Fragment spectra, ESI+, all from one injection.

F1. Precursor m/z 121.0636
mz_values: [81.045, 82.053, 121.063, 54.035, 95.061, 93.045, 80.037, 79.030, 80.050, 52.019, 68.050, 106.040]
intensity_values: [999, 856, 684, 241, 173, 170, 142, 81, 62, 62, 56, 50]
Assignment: Small ions: 93.045 C5H5N2+, 81.045 C4H5N2+, 80.050 C5H6N+, 79.030 C4H3N2+, 68.050 C4H6N+, 54.035 C3H4N+, 52.019 C3H2N+. Elutes at 7.7 min.

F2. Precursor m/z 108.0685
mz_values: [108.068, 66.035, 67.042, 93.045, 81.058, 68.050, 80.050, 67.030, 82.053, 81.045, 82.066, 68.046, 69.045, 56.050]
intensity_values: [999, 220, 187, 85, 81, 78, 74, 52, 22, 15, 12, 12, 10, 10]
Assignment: Precursor loses HCN to 81.058. Small ions: 93.045 C5H5N2+, 81.045 C4H5N2+, 80.050 C5H6N+, 68.050 C4H6N+, 67.030 C3H3N2+, 66.035 C4H4N+. Elutes at 7.7 min.

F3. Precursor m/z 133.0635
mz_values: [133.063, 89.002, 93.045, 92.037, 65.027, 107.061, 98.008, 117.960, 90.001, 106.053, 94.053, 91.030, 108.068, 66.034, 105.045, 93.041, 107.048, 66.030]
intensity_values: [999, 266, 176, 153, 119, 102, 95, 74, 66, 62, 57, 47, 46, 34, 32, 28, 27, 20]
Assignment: Precursor loses HCN to 106.053. Small ions: 105.045 C6H5N2+, 93.045 C5H5N2+, 91.030 C5H3N2+, 66.034 C4H4N+. Elutes at 7.8 min.

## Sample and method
Mass spectrometer: Q Exactive
Study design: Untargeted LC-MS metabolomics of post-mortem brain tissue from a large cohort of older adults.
Run type: blank
Study: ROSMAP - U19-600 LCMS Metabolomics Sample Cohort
Keywords: brain
